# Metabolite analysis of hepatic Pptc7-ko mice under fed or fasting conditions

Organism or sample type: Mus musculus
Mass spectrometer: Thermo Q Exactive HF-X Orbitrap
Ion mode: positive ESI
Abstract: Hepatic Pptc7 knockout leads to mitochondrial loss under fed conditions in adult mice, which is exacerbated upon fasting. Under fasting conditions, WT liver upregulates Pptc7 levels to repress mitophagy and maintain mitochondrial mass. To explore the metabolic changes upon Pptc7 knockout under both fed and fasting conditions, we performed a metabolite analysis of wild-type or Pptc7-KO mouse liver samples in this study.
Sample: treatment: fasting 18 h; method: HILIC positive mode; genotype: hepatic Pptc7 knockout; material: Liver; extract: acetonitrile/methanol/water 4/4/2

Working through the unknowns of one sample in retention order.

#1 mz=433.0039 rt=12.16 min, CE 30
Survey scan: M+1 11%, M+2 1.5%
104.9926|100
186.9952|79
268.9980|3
Likely salt cluster ion: C10H15O10Na6+.

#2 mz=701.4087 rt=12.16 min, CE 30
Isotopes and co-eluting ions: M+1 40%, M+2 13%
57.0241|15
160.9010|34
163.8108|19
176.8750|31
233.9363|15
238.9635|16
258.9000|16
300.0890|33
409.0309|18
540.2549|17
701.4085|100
Best ion formula, uncertain: C42H63KO4P+. Another ion of the same compound would help confirm this. Much of the strong signal is not assigned to this ion.

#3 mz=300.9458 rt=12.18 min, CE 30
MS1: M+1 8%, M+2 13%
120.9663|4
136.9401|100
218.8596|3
Likely salt cluster ion: C6H9O6Na2K2+.

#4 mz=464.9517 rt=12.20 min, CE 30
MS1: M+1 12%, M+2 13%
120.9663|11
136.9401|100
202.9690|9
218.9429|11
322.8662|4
Likely inorganic or metal-containing ion.

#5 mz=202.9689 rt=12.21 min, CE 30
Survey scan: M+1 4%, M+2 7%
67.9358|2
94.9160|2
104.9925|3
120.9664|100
Likely inorganic or metal-containing ion.

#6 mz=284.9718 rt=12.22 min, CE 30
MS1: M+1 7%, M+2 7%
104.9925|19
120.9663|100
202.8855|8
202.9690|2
Likely inorganic or metal-containing ion.

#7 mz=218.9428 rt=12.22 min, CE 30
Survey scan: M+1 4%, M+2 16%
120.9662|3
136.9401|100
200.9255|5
Likely inorganic or metal-containing ion.

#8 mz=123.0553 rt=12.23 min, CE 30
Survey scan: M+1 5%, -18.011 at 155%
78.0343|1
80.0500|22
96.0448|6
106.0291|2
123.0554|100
[M+H]+ of C6H6N2O; best candidate, uncertain: Nicotinamide, NC(=O)c1cccnc1. Class: Pyridines and derivatives.
Structure candidates for C6H6N2O [M+H]+, most likely first: Nicotinamide, NC(=O)c1cccnc1: 0.65; something else: 0.35
Peak assignments: 78.0343 C5H4N+ loss of CH3NO; 80.0500 C5H6N+ loss of HNCO; 96.0448 C5H6NO+ loss of HCN; 106.0291 C6H4NO+ loss of NH3; 123.0554 C6H7N2O+ (precursor)

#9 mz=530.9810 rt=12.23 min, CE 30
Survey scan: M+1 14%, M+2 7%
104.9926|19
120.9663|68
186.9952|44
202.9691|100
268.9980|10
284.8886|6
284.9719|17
Likely inorganic or metal-containing ion.

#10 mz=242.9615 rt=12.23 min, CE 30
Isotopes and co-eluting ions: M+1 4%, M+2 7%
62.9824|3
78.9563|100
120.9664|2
Likely salt cluster ion: C4H7O5Na3K+.

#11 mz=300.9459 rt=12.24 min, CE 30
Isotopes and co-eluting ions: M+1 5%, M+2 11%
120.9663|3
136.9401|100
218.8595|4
Likely salt cluster ion: C6H9O6Na2K2+.

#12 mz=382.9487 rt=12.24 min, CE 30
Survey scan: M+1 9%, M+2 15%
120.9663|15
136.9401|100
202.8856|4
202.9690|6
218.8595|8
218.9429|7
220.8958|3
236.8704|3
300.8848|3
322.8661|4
Likely inorganic or metal-containing ion.

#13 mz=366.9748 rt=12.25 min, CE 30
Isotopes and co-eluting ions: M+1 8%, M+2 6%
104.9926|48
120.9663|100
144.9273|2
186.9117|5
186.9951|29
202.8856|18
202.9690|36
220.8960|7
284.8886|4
Likely salt cluster ion: C6H12O10PNa4+.

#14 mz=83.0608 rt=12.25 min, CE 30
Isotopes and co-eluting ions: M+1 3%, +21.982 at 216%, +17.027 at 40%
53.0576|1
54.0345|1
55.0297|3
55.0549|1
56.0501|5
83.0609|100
Losses from the precursor: HCN to 56.0501, C2H4 to 55.0297.

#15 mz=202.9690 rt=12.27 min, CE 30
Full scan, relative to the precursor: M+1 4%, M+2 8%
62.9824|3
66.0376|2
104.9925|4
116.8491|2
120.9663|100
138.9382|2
Likely salt cluster ion: C2H6O6PNa2+.
